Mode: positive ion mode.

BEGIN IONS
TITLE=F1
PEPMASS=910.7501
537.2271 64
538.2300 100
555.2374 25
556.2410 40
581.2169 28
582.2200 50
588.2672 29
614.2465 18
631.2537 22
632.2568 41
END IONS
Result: Composition C57H100NO7+; not identified further. This scan alone may not settle the call. Some main peaks are unassigned, so the spectrum may be mixed. The spectrum may be mixed. RT = 7.5 min Collision energy 30.

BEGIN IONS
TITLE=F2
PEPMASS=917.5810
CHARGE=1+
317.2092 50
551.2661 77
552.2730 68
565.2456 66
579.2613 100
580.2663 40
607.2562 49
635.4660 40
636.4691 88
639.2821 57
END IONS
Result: No formula scored well. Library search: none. RT = 7.5 min Collision energy 30.

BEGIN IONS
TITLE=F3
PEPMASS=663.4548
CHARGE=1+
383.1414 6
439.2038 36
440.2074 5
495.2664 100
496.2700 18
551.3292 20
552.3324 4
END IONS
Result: Likely Tris(2,4-di-tert-butylphenyl)phosphate, CC(C)(C)c1ccc(OP(=O)(Oc2ccc(C(C)(C)C)cc2C(C)(C)C)Oc2ccc(C(C)(C)C)cc2C(C)(C)C)c(C(C)(C)C)c1 (C42H63O4P, [M+H]+). Likely class: Organic phosphoric acids and derivatives. (p = 0.83). RT = 7.5 min Collision energy 30.
Peaks: 383.1414 C22H24O4P+; 439.2038 C26H32O4P+; 495.2664 C30H40O4P+ (C12H24 lost); 551.3292 C34H48O4P+ (C8H16 lost)
Structure candidates for C42H63O4P [M+H]+, most likely first: Tris(2,4-di-tert-butylphenyl)phosphate, CC(C)(C)c1ccc(OP(=O)(Oc2ccc(C(C)(C)C)cc2C(C)(C)C)Oc2ccc(C(C)(C)C)cc2C(C)(C)C)c(C(C)(C)C)c1, p=0.83; something else, p=0.17

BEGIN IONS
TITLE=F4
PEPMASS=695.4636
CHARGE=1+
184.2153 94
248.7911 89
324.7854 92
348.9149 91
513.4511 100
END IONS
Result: Composition C37H69NaO8P+; not identified further. This scan alone may not settle the call. Some main peaks are unassigned, so the spectrum may be mixed. RT = 7.5 min Collision energy 30.

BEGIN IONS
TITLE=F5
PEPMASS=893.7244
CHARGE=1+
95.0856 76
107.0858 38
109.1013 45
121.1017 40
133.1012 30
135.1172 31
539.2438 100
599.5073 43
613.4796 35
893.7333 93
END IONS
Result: Low-mass fragments fit 135.1172 C10H15+, 133.1012 C10H13+, 121.1017 C9H13+, 109.1013 C8H13+, 107.0858 C8H11+, 95.0856 C7H11+. No formula scored well. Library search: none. RT = 7.5 min Collision energy 30.

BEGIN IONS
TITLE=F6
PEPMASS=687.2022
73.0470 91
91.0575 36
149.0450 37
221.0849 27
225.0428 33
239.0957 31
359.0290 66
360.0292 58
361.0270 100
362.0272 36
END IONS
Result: Likely siloxane background ion. (p = 0.95) The spectrum may be mixed. RT = 7.5 min Collision energy 30.

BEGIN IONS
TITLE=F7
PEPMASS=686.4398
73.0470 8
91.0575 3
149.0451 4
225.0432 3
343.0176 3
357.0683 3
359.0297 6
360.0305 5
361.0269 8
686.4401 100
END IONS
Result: Likely siloxane background ion. (p = 0.95) The spectrum may be mixed. RT = 7.5 min Collision energy 30.

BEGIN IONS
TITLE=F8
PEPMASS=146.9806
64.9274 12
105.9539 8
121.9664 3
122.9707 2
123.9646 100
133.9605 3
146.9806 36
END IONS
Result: Likely magnesium adduct ion: MgC2H4N2O2Cl+. (p = 0.69). RT = 7.5 min Collision energy 30.

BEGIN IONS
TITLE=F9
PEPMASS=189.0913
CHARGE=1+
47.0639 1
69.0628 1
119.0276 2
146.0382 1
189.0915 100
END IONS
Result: Best ion formula, uncertain: C12H13O2+. RT = 7.5 min Collision energy 30.

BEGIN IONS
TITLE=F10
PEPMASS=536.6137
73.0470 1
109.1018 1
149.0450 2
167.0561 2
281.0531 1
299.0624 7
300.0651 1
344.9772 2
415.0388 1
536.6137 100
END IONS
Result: Low-mass fragments fit 149.0450 C5H9O5+, 109.1018 C8H13+. No formula scored well. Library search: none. RT = 7.5 min Collision energy 30.

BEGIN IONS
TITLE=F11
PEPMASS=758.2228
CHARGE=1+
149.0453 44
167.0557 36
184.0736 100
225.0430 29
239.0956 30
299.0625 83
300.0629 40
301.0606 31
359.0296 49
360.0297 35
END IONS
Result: No formula scored well. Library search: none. RT = 7.5 min Collision energy 30.

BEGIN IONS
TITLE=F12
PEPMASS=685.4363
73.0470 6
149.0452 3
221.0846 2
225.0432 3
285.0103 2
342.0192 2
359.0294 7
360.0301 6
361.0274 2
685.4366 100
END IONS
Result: Likely siloxane background ion. (p = 0.95) The spectrum may be mixed. RT = 7.5 min Collision energy 30.

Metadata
Acquired on: Thermo Orbitrap Exploris 120
Study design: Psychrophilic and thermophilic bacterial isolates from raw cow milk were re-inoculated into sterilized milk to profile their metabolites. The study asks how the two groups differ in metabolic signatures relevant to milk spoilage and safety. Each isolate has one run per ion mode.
Sample metadata: group: psychrophile; strain: isolate D73; material: sterilized milk culture; treatment: psychrophilic isolate inoculated, 6.5 C for 10 days; method: positive ion mode
Title: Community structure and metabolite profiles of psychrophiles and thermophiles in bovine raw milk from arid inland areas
